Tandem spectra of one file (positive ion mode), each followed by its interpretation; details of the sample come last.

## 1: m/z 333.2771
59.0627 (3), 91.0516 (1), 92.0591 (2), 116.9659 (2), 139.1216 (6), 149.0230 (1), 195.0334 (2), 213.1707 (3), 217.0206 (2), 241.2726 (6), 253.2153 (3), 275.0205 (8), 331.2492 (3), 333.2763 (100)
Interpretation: Ion formula probably C20H38NaO2+. This ion alone may not settle the call. tR 206 s.

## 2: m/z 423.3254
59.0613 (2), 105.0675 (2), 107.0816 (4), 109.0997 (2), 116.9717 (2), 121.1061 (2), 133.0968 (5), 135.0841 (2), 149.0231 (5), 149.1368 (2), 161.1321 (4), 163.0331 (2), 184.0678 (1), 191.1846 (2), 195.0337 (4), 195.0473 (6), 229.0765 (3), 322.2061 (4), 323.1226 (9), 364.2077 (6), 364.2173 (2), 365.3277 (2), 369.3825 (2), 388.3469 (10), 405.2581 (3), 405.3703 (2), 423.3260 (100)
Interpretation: Composition C27H44NaO2+; not identified further. This ion alone may not settle the call. tR 213 s.

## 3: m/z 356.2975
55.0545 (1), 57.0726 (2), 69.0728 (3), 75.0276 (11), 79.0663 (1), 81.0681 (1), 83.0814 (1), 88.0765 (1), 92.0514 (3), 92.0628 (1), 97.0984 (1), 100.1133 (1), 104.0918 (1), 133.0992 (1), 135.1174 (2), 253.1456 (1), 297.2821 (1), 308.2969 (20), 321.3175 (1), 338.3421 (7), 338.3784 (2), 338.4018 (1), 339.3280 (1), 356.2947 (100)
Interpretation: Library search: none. Formula: undetermined. Fragments with one fitting formula: 135.1174 C10H15+, 100.1133 C6H14N+. tR 212 s.

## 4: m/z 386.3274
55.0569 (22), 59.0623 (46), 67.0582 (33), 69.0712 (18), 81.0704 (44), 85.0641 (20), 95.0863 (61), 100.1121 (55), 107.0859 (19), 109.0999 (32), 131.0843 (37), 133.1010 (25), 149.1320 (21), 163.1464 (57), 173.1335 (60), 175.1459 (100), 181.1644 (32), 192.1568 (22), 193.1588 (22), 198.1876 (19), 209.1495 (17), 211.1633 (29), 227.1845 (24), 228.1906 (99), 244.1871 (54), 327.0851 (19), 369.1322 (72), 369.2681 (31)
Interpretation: Ion formula probably C22H44NO4+. tR 204 s.

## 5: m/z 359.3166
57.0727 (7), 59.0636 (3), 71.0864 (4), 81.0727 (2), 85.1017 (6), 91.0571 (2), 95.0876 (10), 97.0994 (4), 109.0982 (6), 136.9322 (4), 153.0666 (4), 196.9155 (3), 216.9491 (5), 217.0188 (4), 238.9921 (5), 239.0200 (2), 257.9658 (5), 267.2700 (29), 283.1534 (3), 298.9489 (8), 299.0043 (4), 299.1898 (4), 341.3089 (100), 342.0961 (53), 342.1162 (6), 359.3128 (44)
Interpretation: Composition C21H43O4+; not identified further. This scan alone may not settle the call. tR 217 s.

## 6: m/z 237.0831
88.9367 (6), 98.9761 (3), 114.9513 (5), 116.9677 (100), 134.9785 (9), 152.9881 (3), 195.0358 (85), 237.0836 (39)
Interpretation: Likely calcium adduct ion: CaC8H21O3S+. (p = 0.93). tR 209 s.

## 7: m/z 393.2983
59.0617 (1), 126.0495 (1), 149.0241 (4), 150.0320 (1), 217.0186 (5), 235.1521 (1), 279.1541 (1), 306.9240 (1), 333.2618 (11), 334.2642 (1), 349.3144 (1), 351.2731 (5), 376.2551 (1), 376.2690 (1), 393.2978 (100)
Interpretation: Ion formula probably C22H42NaO4+. This ion alone may not settle the call. tR 206 s.

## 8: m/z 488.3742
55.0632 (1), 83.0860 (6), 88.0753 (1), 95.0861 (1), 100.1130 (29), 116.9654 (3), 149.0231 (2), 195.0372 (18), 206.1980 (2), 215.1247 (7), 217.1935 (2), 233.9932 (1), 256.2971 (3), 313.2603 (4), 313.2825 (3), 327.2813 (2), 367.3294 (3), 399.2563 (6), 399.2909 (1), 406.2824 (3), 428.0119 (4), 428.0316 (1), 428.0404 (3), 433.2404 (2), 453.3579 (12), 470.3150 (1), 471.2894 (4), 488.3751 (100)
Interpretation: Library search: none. Formula: undetermined. Fragments with one fitting formula: 100.1130 C6H14N+, 83.0860 C6H11+. tR 218 s.

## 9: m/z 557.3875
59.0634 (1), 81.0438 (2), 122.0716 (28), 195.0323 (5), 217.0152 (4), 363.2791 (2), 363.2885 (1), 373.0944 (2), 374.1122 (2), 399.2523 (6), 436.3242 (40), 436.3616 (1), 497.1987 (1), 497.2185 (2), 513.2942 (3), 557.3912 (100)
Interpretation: C32H53N4O2S+; most likely C32H53N4O2S as [M]+. No structure assigned. This scan alone may not settle the call. (p = 0.88). tR 213 s.
Candidates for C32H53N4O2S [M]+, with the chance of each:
CCCCCCCCC=CCCCCCCCCCC(=O)OCCc1sc[n+](Cc2cnc(C)nc2N)c1C (in silico) 0.09
CCCCCCCCC=CCCCCCCCCCC(=O)Nc1nc(C)ncc1C[n+]1csc(CCO)c1C (in silico) 0.06
not listed 0.85
Peaks:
122.0716 C6H8N3+
557.3912 precursor

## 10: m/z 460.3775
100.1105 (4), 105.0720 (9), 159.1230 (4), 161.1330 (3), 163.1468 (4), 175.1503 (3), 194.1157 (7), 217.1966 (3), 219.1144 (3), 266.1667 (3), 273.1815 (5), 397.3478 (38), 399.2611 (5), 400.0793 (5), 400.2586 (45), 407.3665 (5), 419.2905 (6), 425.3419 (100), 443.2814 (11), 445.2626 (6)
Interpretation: Ion formula probably C29H50NO3+. (p = 0.55). tR 205 s.
Peaks:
397.3478 C28H45O+ (loss of CH5NO2)
425.3419 C29H45O2+ (loss of H2O + NH3)

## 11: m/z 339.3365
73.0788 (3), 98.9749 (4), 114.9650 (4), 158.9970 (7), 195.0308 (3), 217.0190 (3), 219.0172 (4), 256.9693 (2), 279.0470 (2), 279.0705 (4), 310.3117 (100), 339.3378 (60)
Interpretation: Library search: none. Formula candidates: C21H43N2O+, score 0.09. tR 214 s.

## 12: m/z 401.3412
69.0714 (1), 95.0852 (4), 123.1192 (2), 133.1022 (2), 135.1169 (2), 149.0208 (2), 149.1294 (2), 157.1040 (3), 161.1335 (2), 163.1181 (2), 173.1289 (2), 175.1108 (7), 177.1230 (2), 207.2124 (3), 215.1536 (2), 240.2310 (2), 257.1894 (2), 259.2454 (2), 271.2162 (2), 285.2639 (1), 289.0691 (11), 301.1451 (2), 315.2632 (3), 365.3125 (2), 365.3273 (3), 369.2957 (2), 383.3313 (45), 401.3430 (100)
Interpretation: C27H45O2+; most likely C27H44O2 as [M+H]+. No structure assigned. Class: Steroids and steroid derivatives. (p = 0.90). tR 212 s.
Candidates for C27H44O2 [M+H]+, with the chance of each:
alfacalcidol, C=C1C(=CC=C2CCCC3(C)C2CCC3C(C)CCCC(C)C)CC(O)CC1O 0.25
cholesta-5,7-dien-3beta,25-diol, CC(CCCC(C)(C)O)C1CCC2C3=CC=C4CC(O)CCC4(C)C3CCC21C 0.05
7-Dehydrocholesterol 5,6-oxide, CC(C)CCCC(C)C1CCC2C3=CC4OC45CC(O)CCC5(C)C3CCC21C 0.05
not listed 0.65
Peaks:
95.0852 C7H11+
133.1022 C10H13+
135.1169 C10H15+
175.1108 C12H15O+
207.2124 C15H27+
257.1894 C18H25O+
383.3313 C27H43O+ (loss of H2O)
401.3430 precursor

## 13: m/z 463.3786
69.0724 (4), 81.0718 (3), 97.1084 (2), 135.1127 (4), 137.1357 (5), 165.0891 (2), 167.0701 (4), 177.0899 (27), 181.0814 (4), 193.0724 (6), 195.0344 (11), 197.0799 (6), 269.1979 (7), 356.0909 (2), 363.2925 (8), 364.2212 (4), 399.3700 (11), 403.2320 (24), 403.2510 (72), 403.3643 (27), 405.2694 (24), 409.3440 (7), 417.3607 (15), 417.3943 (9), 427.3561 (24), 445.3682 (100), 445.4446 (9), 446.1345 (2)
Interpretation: Ion formula probably C29H51O4+. tR 213 s.

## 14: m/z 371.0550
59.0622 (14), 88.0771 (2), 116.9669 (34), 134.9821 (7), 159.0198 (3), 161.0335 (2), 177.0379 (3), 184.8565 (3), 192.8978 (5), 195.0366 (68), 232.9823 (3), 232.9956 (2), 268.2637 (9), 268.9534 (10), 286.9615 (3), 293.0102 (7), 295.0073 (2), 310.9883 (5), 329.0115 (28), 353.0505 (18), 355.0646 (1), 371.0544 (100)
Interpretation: Likely metal adduct ion. (p = 0.78). tR 210 s.

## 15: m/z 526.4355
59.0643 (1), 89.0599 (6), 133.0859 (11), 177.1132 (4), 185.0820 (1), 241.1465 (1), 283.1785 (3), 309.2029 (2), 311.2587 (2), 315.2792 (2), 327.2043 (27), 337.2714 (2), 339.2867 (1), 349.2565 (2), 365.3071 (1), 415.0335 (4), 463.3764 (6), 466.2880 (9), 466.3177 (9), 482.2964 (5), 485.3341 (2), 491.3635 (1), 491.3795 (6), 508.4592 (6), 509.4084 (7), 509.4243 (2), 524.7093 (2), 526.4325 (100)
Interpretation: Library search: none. Formula: undetermined. Losses from the precursor: NH3 to 509.4084. Fragments with one fitting formula: 89.0599 C4H9O2+. Possible markers: 89.0599 (polyethylene glycol unit). tR 211 s.

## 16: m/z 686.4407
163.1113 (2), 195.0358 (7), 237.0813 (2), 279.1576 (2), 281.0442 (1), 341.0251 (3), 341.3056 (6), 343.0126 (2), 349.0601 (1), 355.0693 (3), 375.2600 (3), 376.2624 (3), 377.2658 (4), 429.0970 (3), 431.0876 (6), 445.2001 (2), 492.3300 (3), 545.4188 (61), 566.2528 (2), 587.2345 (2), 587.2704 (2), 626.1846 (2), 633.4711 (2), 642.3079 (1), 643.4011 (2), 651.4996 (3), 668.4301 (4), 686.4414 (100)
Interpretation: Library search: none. Formula candidates: C35H64N3O8S+, score 0.17. Losses from the precursor: C2H8NO4P to 545.4188. tR 221 s.

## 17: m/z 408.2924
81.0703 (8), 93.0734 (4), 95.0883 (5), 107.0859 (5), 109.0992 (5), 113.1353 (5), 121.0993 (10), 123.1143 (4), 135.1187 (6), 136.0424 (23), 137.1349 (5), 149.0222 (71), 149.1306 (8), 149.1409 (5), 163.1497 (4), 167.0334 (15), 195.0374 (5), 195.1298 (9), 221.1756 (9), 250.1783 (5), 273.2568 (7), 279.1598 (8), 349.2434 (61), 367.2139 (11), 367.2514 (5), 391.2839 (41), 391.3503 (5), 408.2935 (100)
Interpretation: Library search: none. Formula: undetermined. Fragments with one fitting formula: 163.1497 C12H19+, 149.1409 C5H17N4O+, 107.0859 C8H11+, 81.0703 C6H9+. tR 213 s.

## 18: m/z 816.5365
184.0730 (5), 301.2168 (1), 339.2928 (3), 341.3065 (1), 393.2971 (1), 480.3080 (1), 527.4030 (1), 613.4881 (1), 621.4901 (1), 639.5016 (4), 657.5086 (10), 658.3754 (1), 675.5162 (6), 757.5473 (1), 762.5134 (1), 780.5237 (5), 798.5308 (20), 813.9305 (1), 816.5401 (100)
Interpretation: Ion formula probably C43H79NO11P+. (p = 0.60). tR 216 s.
Peaks:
184.0730 C5H15NO4P+
798.5308 C43H77NO10P+ (loss of H2O)
816.5401 precursor

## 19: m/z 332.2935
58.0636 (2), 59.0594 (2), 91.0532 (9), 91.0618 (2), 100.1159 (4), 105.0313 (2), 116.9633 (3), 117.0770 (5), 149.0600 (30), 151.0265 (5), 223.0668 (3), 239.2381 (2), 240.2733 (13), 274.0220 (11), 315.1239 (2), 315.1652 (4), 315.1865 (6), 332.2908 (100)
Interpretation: Composition C20H39NNaO+; not identified further. This ion alone may not settle the call. tR 222 s.

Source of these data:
Sample origin: Homo sapiens
This injection: material: cultured liver cells; strain: HepG2; method: positive mode QTOF
Dataset: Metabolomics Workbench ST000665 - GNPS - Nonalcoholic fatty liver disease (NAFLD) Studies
Keywords: Metabolomics Workbench, ST000665, MS analysis
